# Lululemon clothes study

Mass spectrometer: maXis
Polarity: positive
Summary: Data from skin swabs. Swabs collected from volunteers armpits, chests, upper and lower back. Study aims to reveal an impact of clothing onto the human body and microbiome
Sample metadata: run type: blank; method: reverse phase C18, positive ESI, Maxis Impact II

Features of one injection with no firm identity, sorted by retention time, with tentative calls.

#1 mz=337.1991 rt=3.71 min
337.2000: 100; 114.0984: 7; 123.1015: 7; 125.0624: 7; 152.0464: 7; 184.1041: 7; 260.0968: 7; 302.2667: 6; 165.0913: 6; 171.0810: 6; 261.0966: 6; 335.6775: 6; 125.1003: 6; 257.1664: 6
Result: Ion formula probably C17H30NaO5+. Another ion of the same compound would help confirm this.

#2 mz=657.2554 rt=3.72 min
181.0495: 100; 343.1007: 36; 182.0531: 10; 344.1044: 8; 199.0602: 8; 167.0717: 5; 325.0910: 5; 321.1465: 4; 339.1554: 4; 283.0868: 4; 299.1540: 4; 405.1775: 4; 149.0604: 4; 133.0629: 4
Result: Likely formula C34H40O13 ([M+H]+, ion C34H41O13+).
Structure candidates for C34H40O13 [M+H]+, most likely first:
COc1cc(C(=O)OCC2OC(OC(CCc3ccc(O)cc3)CC(=O)CCc3ccc(O)cc3)C(O)C(O)C2O)cc(OC)c1O (in silico) 12%
not listed 88%
Peak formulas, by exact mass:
339.1554 C21H23O4+
325.0910 C15H17O8+
321.1465 C21H21O3+
199.0602 C9H11O5+
181.0495 C9H9O4+
167.0717 C9H11O3+

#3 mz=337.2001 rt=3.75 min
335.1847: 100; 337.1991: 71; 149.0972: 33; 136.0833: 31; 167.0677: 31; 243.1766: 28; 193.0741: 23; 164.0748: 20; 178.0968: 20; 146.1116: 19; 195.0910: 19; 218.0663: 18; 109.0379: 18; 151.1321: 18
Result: Ion formula probably C17H30NaO5+. Another ion of the same compound would help confirm this.

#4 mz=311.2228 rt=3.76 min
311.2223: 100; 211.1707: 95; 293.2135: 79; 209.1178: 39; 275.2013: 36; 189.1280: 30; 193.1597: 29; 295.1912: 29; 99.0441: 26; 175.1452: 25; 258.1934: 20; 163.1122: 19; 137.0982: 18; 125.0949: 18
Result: Ion formula probably C18H31O4+.
Peak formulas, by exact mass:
311.2223 C18H31O4+ (precursor)
295.1912 C17H27O4+
293.2135 C18H29O3+
275.2013 C18H27O2+
211.1707 C13H23O2+
209.1178 C12H17O3+
193.1597 C13H21O+
163.1122 C11H15O+
125.0949 C8H13O+
99.0441 C5H7O2+

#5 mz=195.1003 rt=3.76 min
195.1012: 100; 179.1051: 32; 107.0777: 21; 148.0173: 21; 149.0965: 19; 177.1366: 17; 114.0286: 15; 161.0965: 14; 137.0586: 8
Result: Ion formula probably C9H16NaO3+. A better scan would help confirm this.

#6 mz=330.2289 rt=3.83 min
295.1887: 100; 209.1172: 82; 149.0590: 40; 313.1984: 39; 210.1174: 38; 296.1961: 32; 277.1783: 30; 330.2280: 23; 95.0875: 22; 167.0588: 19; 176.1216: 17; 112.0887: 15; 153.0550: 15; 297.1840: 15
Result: Ion formula probably C17H32NO5+. A better scan would help confirm this.

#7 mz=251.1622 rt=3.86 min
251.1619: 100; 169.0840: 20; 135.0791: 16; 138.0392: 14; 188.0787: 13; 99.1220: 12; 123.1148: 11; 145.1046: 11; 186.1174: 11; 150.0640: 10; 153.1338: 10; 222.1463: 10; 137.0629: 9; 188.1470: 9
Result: Ion formula C15H23O3+; adduct and structure open. A better scan would help confirm this.

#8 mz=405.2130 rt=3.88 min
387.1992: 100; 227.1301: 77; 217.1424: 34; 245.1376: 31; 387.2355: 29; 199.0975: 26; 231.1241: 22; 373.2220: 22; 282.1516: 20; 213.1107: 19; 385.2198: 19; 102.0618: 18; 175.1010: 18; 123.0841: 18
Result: Tentative formulas, best first: C20H29N4O5+ 0.14. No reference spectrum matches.

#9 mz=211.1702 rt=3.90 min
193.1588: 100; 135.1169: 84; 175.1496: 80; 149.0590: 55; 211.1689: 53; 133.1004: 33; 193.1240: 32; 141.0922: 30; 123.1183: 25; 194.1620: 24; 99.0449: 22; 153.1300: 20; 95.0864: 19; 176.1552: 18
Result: Likely formula C13H22O2 ([M+H]+, ion C13H23O2+).
Peak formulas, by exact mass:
211.1689 C13H23O2+ (precursor)
193.1588 C13H21O+
175.1496 C13H19+
141.0922 C8H13O2+
135.1169 C10H15+
133.1004 C10H13+
123.1183 C9H15+
99.0449 C5H7O2+
95.0864 C7H11+

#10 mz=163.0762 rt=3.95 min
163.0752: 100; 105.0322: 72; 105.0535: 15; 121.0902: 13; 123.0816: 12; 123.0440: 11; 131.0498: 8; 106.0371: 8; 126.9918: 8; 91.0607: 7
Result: Ion formula C10H11O2+; adduct and structure open. A better scan would help confirm this.
Structure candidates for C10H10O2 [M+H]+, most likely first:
Benzoylacetone, CC(=O)CC(=O)c1ccccc1 26%
Allyl benzoate, C=CCOC(=O)c1ccccc1 13%
not listed 61%
Peak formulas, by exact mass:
163.0752 C10H11O2+ (precursor)
131.0498 C9H7O+
123.0440 C7H7O2+
105.0322 C7H5O+

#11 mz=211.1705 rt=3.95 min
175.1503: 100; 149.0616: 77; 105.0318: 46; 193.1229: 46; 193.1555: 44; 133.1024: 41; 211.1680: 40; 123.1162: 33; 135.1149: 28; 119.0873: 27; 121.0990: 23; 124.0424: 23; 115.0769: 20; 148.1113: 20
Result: Ion formula probably C13H23O2+. Much of the strong signal is not assigned to this ion.

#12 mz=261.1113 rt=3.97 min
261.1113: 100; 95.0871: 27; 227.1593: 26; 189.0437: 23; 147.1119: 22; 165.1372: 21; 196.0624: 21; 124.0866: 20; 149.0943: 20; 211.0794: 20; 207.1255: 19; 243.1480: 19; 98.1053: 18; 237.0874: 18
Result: Ion formula probably C13H18NaO4+. Another ion of the same compound would help confirm this. Much of the strong signal is not assigned to this ion.

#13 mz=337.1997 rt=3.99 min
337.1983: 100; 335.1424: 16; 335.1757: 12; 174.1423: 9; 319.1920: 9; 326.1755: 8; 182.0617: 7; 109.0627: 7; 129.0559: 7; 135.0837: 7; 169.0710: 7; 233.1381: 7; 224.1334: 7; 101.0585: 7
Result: Ion formula probably C15H25N6O3+. A better scan would help confirm this.
Peak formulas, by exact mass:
337.1983 C15H25N6O3+ (precursor)
182.0617 C12H8NO+
169.0710 C6H9N4O2+
129.0559 C6H9O3+

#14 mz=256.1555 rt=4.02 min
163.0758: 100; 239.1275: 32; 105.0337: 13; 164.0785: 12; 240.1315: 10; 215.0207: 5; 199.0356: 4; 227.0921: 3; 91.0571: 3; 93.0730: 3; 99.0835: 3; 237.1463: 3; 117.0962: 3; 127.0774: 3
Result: Likely formula C13H18O4 ([M+NH4]+, ion C13H22NO4+). Likely class: Benzene and substituted derivatives. A better scan would help confirm this.
Peak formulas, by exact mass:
239.1275 C13H19O4+
163.0758 C10H11O2+
105.0337 C7H5O+

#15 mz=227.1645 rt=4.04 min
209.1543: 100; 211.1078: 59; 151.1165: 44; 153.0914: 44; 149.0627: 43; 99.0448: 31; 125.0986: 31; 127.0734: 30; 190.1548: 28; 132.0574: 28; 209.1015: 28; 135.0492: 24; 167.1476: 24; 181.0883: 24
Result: Ion formula probably C13H23O3+.

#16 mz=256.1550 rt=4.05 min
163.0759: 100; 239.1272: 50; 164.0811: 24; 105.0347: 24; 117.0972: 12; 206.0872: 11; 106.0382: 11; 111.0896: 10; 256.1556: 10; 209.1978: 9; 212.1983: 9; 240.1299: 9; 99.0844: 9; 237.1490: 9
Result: Likely formula C13H18O4 ([M+NH4]+, ion C13H22NO4+). Likely class: Benzene and substituted derivatives. A better scan would help confirm this.
Peak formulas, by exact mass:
256.1556 C13H22NO4+ (precursor)
239.1272 C13H19O4+
163.0759 C10H11O2+
105.0347 C7H5O+

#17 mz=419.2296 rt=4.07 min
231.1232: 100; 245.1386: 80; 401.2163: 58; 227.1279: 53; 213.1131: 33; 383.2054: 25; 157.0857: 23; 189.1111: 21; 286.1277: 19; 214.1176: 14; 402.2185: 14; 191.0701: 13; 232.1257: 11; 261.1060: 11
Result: Ion formula probably C20H35O9+.
Peak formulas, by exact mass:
401.2163 C20H33O8+
383.2054 C20H31O7+
245.1386 C12H21O5+
231.1232 C11H19O5+
227.1279 C12H19O4+
213.1131 C11H17O4+
191.0701 C11H11O3+
189.1111 C9H17O4+
157.0857 C8H13O3+

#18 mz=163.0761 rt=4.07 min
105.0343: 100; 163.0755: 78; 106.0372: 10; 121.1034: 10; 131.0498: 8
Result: Ion formula probably C10H11O2+.
Structure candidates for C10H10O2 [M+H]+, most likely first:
3-methoxy-1-phenylprop-2-en-1-one, COC=CC(=O)c1ccccc1 12%
Benzoylacetone, CC(=O)CC(=O)c1ccccc1 7%
not listed 81%
Peak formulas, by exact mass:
163.0755 C10H11O2+ (precursor)
131.0498 C9H7O+
105.0343 C7H5O+

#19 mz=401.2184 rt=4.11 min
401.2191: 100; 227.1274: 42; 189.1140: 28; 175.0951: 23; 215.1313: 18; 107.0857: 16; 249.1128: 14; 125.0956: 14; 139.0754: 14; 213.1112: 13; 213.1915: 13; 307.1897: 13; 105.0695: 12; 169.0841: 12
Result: Ion formula probably C20H33O8+. Another ion of the same compound would help confirm this.
Peak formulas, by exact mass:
401.2191 C20H33O8+ (precursor)
307.1897 C18H27O4+
227.1274 C12H19O4+
213.1112 C11H17O4+
189.1140 C9H17O4+
175.0951 C8H15O4+
169.0841 C9H13O3+
139.0754 C8H11O2+
125.0956 C8H13O+
107.0857 C8H11+
105.0695 C8H9+

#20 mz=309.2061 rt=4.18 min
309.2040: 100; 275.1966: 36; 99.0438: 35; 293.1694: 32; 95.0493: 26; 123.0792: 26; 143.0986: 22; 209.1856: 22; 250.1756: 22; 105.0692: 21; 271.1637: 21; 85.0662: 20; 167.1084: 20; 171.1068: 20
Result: Ion formula probably C18H29O4+.

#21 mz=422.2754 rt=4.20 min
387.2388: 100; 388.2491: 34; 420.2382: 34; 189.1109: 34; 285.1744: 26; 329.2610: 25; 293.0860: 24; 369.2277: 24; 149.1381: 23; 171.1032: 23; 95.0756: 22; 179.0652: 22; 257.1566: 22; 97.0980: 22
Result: Ion formula probably C21H38F2NO5+. A better scan would help confirm this.
Peak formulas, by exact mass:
388.2491 C20H35FNO5+
387.2388 C21H33F2O4+
369.2277 C21H31F2O3+
179.0652 C11H9F2+
171.1032 C9H15O3+

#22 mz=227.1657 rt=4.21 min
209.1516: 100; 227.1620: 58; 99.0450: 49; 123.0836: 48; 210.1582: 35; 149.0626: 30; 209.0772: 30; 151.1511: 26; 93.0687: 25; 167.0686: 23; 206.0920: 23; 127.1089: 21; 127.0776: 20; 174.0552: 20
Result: Ion formula probably C13H23O3+. Much of the strong signal is not assigned to this ion.

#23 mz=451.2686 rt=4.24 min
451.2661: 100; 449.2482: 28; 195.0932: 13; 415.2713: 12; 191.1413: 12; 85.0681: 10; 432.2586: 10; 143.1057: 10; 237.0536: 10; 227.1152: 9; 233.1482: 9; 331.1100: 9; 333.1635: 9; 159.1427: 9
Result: Ion formula probably C21H40NO9+. The selected precursor is its M+1 isotope peak.

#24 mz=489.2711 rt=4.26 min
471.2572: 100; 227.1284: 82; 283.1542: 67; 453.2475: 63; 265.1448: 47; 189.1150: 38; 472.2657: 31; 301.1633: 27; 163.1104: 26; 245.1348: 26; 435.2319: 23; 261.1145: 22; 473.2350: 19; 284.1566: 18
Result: Mass differences fit 2 H2O to 453.2475. Tentative formulas, best first: C25H37N4O6+ 0.23. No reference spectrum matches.

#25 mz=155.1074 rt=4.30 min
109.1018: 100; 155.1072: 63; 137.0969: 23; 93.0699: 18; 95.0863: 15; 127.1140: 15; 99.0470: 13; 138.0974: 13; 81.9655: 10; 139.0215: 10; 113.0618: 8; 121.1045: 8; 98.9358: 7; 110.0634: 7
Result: Likely formula C9H14O2 ([M+H]+, ion C9H15O2+). A better scan would help confirm this.
Structure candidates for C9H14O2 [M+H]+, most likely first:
4-methyl-2-propan-2-yl-2,3-dihydropyran-6-one, CC1=CC(=O)OC(C(C)C)C1 34%
2-nonen-4-olide, CCCCCC1C=CC(=O)O1 14%
2-butan-2-yl-2,3-dihydropyran-6-one, CCC(C)C1CC=CC(=O)O1 3%
2-butyl-3-methyl-2H-furan-5-one, CCCCC1OC(=O)C=C1C 3%
2-(3-methylcyclohexen-1-yl)acetic acid, CC1C=C(CC(=O)O)CCC1 3%
not listed 43%
Peak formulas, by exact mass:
155.1072 C9H15O2+ (precursor)
137.0969 C9H13O+
109.1018 C8H13+
95.0863 C7H11+
93.0699 C7H9+

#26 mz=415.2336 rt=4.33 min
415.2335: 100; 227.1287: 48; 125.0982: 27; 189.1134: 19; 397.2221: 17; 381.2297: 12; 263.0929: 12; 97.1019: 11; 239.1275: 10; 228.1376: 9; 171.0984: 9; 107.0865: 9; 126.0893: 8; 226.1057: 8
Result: Ion formula C21H35O8+; adduct and structure open. May be an in-source fragment.

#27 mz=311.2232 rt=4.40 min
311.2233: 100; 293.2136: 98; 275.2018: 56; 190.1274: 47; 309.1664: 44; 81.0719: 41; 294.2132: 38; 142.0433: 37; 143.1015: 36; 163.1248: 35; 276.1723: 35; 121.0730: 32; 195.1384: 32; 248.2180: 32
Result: Ion formula probably C18H31O4+. A better scan would help confirm this. Much of the strong signal is not assigned to this ion.

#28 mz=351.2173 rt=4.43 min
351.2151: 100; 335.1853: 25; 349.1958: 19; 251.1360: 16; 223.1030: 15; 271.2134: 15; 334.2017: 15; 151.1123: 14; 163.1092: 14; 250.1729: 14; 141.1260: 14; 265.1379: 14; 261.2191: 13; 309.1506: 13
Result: Ion formula probably C20H31O5+. A better scan would help confirm this.

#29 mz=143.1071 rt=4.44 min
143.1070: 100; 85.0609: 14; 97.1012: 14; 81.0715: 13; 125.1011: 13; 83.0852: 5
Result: Likely formula C8H14O2 ([M+H]+, ion C8H15O2+).
Structure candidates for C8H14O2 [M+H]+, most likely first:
2-(2,2,3-trimethylcyclopropyl)acetic acid, CC1C(CC(=O)O)C1(C)C 25%
CCCC1CCCC(=O)O1 15%
5-methyl-6-oxoheptanal, CC(=O)C(C)CCCC=O 12%
gamma-Octanolactone, CCCCC1CCC(=O)O1 6%
not listed 42%
Peak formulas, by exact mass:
143.1070 C8H15O2+ (precursor)
97.1012 C7H13+
83.0852 C6H11+
81.0715 C6H9+
